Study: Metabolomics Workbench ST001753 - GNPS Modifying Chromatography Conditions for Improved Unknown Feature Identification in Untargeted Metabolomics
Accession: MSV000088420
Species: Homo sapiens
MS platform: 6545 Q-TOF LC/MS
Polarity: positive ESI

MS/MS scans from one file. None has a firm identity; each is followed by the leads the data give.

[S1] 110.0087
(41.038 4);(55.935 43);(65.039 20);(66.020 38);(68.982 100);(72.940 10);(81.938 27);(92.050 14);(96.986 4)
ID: Likely inorganic or metal-containing ion. Confidence 0.80.

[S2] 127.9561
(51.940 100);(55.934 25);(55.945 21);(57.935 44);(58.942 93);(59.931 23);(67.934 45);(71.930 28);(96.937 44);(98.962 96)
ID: Likely inorganic or metal-containing ion. Confidence 0.80.

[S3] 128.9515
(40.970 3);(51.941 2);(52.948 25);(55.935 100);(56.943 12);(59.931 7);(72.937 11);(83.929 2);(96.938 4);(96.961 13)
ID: Likely inorganic or metal-containing ion. Confidence 0.80.

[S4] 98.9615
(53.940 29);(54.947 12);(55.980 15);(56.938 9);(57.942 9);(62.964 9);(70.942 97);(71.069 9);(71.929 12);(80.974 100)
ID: Likely inorganic or metal-containing ion. Confidence 0.80.

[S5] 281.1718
(64.976 12);(69.067 9);(81.069 21) "C6H9+";(171.063 100) "C6H12NaO4+";(173.077 6) "C6H14NaO4+";(174.077 11);(178.030 8);(223.058 10);(235.155 11);(281.170 56) "C14H26NaO4+ (precursor)"
ID: Ion formula probably C14H26NaO4+. Confidence 0.76.
Candidates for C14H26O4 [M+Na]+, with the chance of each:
- Tetradecanedioic acid, O=C(O)CCCCCCCCCCCCC(=O)O, p=17%
- CC(CCC1CC1C)OC1OC(C)C(O)CC1O, p=4%
- not listed, p=79%

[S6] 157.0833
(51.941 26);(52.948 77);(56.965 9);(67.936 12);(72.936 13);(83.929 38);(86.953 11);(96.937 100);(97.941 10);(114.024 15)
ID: Likely inorganic or metal-containing ion. Confidence 0.80.

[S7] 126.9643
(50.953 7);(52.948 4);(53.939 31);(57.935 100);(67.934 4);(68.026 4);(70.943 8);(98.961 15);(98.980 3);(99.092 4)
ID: Likely inorganic or metal-containing ion. Confidence 0.80.

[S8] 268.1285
(55.933 12);(57.070 10) "C4H9+";(61.040 70);(73.039 18) "C2H5N2O+";(122.070 13) "C6H8N3+";(178.098 10);(206.834 11);(208.096 100) "C11H14NO3+ loss of CH4N2O";(208.907 12);(218.951 11)
ID: Likely formula C12H17N3O4 ([M+H]+, ion C12H18N3O4+). Confidence 0.73.

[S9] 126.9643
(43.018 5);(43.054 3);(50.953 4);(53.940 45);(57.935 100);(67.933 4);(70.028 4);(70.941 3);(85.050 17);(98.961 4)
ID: Likely inorganic or metal-containing ion. Confidence 0.80.

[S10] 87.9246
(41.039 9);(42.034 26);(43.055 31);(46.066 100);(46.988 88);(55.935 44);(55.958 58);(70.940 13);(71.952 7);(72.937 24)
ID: No confident match or formula.

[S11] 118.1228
(44.050 41) "C2H6N+ loss of C4H10O";(45.034 20) "C2H5O+ loss of C4H11N";(46.066 4);(58.065 88) "C3H8N+ loss of C3H8O";(59.073 100);(72.080 21) "C4H10N+ loss of C2H6O";(72.937 11);(74.096 16) "C4H12N+ loss of C2H4O";(100.112 20) "C6H14N+ loss of H2O";(118.122 16) "C6H16NO+ (precursor)"
ID: [M+H]+ of C6H15NO, probably N,N-Diethylethanolamine, CCN(CC)CCO. Confidence 0.80.
Candidates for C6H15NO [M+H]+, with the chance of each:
- N,N-Diethylethanolamine, CCN(CC)CCO, p=80%
- not listed, p=20%

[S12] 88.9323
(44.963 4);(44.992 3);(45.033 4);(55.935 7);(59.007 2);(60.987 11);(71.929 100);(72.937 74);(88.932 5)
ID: Likely inorganic or metal-containing ion. Confidence 0.80.

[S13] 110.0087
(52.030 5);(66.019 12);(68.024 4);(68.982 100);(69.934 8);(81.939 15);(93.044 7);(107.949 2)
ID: Likely inorganic or metal-containing ion. Confidence 0.80.

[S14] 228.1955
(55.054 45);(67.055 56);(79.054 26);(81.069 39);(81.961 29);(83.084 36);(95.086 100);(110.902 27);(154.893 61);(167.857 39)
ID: Ion formula C13H26NO2+; adduct and structure open. Much of the strong signal is not assigned to this ion.

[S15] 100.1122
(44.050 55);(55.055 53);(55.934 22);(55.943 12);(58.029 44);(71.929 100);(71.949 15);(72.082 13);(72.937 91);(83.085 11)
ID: Likely formula C6H13N ([M+H]+, ion C6H14N+). Much of the strong signal is not assigned to this ion.

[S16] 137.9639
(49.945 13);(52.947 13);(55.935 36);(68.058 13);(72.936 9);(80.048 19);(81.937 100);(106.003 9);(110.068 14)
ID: Likely inorganic or metal-containing ion. Confidence 0.80.

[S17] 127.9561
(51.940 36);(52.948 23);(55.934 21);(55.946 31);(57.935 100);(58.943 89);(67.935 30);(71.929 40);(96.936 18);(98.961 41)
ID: Likely inorganic or metal-containing ion. Confidence 0.80.

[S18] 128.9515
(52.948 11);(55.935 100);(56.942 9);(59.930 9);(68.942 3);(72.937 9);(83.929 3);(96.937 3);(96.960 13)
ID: Likely inorganic or metal-containing ion. Confidence 0.80.

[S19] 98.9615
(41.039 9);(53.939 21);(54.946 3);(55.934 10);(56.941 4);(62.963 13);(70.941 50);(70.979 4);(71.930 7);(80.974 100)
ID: Likely inorganic or metal-containing ion. Confidence 0.80.

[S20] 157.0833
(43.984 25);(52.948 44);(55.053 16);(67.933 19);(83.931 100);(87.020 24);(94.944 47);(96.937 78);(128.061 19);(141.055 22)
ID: By mass alone: 55.053 C4H7+.

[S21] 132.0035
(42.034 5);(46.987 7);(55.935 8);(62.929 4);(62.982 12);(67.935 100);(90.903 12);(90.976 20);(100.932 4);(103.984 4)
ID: Likely inorganic or metal-containing ion. Confidence 0.80.

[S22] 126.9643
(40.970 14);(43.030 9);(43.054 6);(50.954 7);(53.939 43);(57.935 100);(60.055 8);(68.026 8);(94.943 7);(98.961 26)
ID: Likely inorganic or metal-containing ion. Confidence 0.80.

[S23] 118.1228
(44.050 60) "C2H6N+ loss of C4H10O";(45.034 24) "C2H5O+ loss of C4H11N";(46.065 6) "C2H8N+ loss of C4H8O";(58.065 86) "C3H8N+ loss of C3H8O";(59.073 100);(72.081 37) "C4H10N+ loss of C2H6O";(72.937 9);(74.097 10) "C4H12N+ loss of C2H4O";(100.112 19) "C6H14N+ loss of H2O";(118.123 11) "C6H16NO+ (precursor)"
ID: [M+H]+ of C6H15NO, probably N,N-Diethylethanolamine, CCN(CC)CCO. Confidence 0.80.
Candidates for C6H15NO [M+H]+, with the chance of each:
- N,N-Diethylethanolamine, CCN(CC)CCO, p=80%
- not listed, p=20%

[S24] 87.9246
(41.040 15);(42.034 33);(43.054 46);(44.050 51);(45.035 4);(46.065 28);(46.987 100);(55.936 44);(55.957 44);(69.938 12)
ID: No annotation.

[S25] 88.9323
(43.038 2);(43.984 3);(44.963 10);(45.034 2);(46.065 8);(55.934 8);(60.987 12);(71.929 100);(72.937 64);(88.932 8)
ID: Likely inorganic or metal-containing ion. Confidence 0.80.

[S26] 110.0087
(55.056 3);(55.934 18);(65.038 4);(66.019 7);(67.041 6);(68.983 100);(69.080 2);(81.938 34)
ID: Likely inorganic or metal-containing ion. Confidence 0.80.

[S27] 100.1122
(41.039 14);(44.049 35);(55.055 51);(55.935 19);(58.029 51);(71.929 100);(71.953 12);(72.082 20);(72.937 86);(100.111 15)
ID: Likely formula C6H13N ([M+H]+, ion C6H14N+). Much of the strong signal is not assigned to this ion.

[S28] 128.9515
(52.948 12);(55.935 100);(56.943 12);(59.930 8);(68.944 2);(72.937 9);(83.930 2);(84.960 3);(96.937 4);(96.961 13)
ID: Likely inorganic or metal-containing ion. Confidence 0.80.

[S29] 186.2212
(41.039 10) "C3H5+";(51.940 4);(57.071 10);(72.080 6) "C4H10N+";(74.096 11) "C4H12N+";(108.970 3);(128.144 7) "C8H18N+ loss of C4H10";(130.158 37) "C8H20N+ loss of C4H8";(151.980 2);(186.221 100) "C12H28N+ (precursor)"
ID: Ion formula probably C12H28N+. This spectrum alone may not be enough to confirm it. Confidence 0.84.

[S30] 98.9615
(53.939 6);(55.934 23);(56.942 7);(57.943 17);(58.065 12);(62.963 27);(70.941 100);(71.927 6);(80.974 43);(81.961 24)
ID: Likely inorganic or metal-containing ion. Confidence 0.80.

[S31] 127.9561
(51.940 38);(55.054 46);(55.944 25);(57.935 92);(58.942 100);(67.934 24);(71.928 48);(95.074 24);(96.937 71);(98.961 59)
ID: Likely inorganic or metal-containing ion. Confidence 0.80.

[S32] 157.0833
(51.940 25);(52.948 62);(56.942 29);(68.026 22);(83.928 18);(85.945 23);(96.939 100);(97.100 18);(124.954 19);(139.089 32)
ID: By mass alone: 97.100 C7H13+.

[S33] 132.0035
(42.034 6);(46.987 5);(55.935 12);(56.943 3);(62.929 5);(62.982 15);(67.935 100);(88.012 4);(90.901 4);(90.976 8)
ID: Likely inorganic or metal-containing ion. Confidence 0.80.

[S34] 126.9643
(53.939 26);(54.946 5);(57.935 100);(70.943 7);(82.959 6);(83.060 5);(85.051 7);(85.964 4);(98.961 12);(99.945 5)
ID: Likely inorganic or metal-containing ion. Confidence 0.80.
